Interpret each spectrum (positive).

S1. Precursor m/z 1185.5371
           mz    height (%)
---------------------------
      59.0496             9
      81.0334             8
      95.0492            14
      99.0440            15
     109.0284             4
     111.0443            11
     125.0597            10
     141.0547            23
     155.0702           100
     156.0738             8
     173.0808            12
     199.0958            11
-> Low-mass fragments fit 155.0702 C8H11O3+, 141.0547 C7H9O3+, 99.0440 C5H7O2+. tR 6.0 min.

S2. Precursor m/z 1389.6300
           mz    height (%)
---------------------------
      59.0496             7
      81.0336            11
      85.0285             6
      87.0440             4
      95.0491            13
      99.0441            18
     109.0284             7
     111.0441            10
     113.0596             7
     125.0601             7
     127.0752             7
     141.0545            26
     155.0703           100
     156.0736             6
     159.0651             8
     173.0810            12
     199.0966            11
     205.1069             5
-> Low-mass fragments fit 155.0703 C8H11O3+, 141.0545 C7H9O3+, 99.0441 C5H7O2+. tR 5.6 min.

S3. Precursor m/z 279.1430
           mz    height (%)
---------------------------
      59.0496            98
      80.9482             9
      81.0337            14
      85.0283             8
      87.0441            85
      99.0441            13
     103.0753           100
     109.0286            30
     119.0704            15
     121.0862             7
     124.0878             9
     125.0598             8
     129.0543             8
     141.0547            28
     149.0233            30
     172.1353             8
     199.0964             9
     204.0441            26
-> Low-mass fragments fit 103.0753 C5H11O2+, 87.0441 C4H7O2+, 59.0496 C3H7O+. Candidate ion formulas, none certain: C12H23O7+, score 0.74. The first would be C12H22O7 as [M+H]+. tR 5.6 min.

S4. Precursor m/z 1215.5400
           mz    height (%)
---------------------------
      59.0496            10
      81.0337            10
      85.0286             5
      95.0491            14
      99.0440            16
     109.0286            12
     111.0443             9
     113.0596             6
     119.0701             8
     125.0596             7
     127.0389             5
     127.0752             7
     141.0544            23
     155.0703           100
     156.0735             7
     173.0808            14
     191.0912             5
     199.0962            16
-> Low-mass fragments fit 155.0703 C8H11O3+, 99.0440 C5H7O2+, 95.0491 C6H7O+. tR 5.7 min.

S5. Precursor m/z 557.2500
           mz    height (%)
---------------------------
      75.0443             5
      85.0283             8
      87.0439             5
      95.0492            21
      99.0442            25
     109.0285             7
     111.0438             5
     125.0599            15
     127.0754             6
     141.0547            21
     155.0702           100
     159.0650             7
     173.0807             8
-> Low-mass fragments fit 155.0702 C8H11O3+, 99.0442 C5H7O2+, 95.0492 C6H7O+. Candidate ion formulas, none certain: C32H38NaO7+, score 0.19. tR 6.3 min.

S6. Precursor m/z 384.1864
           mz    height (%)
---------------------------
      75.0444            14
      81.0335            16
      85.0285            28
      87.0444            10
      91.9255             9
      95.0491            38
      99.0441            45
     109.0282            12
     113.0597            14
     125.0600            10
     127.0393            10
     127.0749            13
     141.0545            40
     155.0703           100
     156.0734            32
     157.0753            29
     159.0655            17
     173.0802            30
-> Peaks explained: 173.0802 C8H13O4+, 155.0703 C8H11O3+, 141.0545 C7H9O3+, 99.0441 C5H7O2+, 95.0491 C6H7O+, 85.0285 C4H5O2+. Ion C15H30NO10+, likely [M+NH4]+ of C15H26O10; structure open. Estimated probability 0.84. tR 5.6 min.

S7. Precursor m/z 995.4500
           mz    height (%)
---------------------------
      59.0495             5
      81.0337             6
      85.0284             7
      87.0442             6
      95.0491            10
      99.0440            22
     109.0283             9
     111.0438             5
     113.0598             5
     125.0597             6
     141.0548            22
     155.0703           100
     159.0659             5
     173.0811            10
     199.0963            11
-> Low-mass fragments fit 155.0703 C8H11O3+, 141.0548 C7H9O3+, 99.0440 C5H7O2+. tR 6.1 min.

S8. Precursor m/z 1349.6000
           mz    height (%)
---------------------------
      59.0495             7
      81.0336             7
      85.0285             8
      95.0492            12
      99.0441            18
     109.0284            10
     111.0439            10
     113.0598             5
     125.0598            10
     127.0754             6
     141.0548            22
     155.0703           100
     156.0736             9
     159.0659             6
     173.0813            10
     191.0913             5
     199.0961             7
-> Low-mass fragments fit 155.0703 C8H11O3+, 141.0548 C7H9O3+, 99.0441 C5H7O2+. tR 5.4 min.

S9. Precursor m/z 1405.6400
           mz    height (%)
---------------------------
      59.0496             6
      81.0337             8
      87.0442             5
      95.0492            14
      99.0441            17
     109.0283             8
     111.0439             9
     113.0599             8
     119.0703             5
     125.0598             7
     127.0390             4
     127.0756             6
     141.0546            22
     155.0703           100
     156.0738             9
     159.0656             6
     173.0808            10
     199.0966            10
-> Low-mass fragments fit 155.0703 C8H11O3+, 141.0546 C7H9O3+, 99.0441 C5H7O2+. tR 5.5 min.

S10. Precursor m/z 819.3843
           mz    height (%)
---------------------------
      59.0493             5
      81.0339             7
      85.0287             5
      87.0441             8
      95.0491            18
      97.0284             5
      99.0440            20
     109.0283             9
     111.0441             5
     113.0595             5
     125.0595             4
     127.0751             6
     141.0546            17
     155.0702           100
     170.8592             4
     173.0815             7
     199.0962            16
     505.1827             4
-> Low-mass fragments fit 155.0702 C8H11O3+, 99.0440 C5H7O2+, 95.0491 C6H7O+. tR 6.1 min.

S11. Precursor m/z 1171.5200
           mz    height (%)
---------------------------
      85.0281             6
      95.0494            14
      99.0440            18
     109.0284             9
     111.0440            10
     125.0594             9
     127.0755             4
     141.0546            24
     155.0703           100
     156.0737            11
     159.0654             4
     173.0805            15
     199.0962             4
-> Low-mass fragments fit 155.0703 C8H11O3+, 141.0546 C7H9O3+, 99.0440 C5H7O2+. tR 6.0 min.

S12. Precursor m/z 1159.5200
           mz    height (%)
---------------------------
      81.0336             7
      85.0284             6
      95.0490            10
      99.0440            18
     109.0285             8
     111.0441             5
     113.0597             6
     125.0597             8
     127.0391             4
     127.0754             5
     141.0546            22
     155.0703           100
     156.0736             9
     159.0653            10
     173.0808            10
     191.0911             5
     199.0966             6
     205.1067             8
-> Low-mass fragments fit 155.0703 C8H11O3+, 141.0546 C7H9O3+, 99.0440 C5H7O2+. tR 5.4 min.

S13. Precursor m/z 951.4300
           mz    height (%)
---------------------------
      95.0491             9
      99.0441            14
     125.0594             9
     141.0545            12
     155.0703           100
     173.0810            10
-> Low-mass fragments fit 155.0703 C8H11O3+, 99.0441 C5H7O2+, 95.0491 C6H7O+. tR 6.1 min.

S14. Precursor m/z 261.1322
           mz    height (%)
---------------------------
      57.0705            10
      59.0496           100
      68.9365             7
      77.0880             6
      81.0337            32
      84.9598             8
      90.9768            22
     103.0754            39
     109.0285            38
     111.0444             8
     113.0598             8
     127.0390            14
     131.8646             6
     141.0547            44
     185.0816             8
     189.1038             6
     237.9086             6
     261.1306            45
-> Best ion formula, uncertain: C12H21O6+. Estimated probability 0.72. tR 6.0 min.

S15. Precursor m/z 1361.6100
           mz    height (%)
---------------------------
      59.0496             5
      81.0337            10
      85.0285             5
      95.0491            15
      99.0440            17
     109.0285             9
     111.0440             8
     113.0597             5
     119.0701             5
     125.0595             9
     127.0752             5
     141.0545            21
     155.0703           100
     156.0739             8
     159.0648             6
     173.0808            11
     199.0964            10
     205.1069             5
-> Low-mass fragments fit 155.0703 C8H11O3+, 141.0545 C7H9O3+, 99.0440 C5H7O2+. tR 5.5 min.

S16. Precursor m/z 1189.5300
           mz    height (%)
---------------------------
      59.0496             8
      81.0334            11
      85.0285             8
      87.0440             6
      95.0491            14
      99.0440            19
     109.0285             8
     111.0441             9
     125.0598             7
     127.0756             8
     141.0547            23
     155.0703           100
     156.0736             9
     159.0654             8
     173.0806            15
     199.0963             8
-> Low-mass fragments fit 155.0703 C8H11O3+, 141.0547 C7H9O3+, 99.0440 C5H7O2+. tR 5.4 min.

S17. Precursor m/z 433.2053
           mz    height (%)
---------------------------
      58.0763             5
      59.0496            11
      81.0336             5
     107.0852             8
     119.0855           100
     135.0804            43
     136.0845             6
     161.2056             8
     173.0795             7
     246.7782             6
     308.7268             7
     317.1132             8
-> Low-mass fragments fit 135.0804 C9H11O+, 119.0855 C9H11+, 59.0496 C3H7O+. tR 5.7 min.

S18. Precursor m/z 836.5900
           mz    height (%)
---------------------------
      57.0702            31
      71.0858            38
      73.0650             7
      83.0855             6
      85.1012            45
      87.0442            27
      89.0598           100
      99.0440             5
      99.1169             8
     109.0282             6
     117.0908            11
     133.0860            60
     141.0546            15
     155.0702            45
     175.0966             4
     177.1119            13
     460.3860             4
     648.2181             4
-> Ion C40H86NO16+, likely [M+NH4]+ of C40H82O16; structure open. Class: Organooxygen compounds. Estimated probability 0.90. tR 6.0 min.
Ranked candidates for C40H82O16 [M+NH4]+: CCCCCCCCCCOCCOCCOCCOCCOCCOCCOCCOCCOCCOCCOCCOCCOCCOCCOCCO, p=0.48; other, p=0.52

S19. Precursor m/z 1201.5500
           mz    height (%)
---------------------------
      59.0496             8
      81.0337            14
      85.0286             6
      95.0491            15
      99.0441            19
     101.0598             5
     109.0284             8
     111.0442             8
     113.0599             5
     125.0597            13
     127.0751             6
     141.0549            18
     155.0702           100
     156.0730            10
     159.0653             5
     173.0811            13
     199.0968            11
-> Low-mass fragments fit 155.0702 C8H11O3+, 141.0549 C7H9O3+, 99.0441 C5H7O2+. tR 5.8 min.

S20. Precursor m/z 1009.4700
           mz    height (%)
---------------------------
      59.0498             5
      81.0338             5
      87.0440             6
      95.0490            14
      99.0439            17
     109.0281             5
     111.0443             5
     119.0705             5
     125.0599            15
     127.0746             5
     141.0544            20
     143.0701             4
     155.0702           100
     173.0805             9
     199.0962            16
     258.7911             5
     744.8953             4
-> Low-mass fragments fit 155.0702 C8H11O3+, 125.0599 C7H9O2+, 87.0440 C4H7O2+. tR 6.1 min.

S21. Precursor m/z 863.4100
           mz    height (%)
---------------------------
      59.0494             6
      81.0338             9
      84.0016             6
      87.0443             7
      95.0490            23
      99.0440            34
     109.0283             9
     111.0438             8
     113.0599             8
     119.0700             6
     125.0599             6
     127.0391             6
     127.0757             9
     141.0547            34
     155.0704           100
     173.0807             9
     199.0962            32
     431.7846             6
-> Low-mass fragments fit 155.0704 C8H11O3+, 141.0547 C7H9O3+, 99.0440 C5H7O2+. tR 5.7 min.

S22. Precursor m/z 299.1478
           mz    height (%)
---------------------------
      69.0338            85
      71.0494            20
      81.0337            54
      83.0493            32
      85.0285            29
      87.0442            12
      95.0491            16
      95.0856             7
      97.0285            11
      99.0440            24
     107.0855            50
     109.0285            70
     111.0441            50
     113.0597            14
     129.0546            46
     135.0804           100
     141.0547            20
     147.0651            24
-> Best ion formula, uncertain: C15H23O6+. Estimated probability 0.74. tR 5.5 min.

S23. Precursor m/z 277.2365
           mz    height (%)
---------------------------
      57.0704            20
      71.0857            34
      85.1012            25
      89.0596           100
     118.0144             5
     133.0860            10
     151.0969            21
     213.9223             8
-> Assigned ions: 151.0969 C6H15O4+, 85.1012 C6H13+, 71.0857 C5H11+, 57.0704 C4H9+. [M+H]+ of C15H32O4; best candidate, uncertain: 2-[2-(2-nonoxyethoxy)ethoxy]ethanol, CCCCCCCCCOCCOCCOCCO. Class: Organooxygen compounds. Estimated probability 0.63. tR 5.8 min.
Ranked candidates for C15H32O4 [M+H]+: 2-[2-(2-nonoxyethoxy)ethoxy]ethanol, CCCCCCCCCOCCOCCOCCO, p=0.63; other, p=0.37

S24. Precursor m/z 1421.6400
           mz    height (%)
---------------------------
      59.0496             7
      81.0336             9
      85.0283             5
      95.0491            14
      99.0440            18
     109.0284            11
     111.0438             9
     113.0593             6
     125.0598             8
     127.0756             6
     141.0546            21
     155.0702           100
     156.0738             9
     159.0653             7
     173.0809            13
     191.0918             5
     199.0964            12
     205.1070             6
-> Low-mass fragments fit 155.0702 C8H11O3+, 141.0546 C7H9O3+, 99.0440 C5H7O2+. tR 5.4 min.

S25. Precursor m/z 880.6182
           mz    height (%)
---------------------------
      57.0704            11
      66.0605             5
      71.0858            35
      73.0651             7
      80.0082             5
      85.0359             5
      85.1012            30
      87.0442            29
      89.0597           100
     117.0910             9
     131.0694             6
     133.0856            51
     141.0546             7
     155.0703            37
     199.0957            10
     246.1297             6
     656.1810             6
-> Peaks explained: 155.0703 C8H11O3+, 133.0856 C6H13O3+, 89.0597 C4H9O2+, 87.0442 C4H7O2+, 85.1012 C6H13+, 71.0858 C5H11+. Ion C42H90NO17+, likely [M+NH4]+ of C42H86O17; structure open. Estimated probability 0.76. tR 6.0 min.
Ranked candidates for C42H86O17 [M+NH4]+: CCCCCCCCCCOCCOCCOCCOCCOCCOCCOCCOCCOCCOCCOCCOCCOCCOCCOCCOCCO, p=0.47; other, p=0.53

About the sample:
Sample origin: Homo sapiens
Instrument: Q Exactive
Material: saliva
Extract: 80% methanol
Time: 16:00 h
Data set: SEED - Saliva Dataset
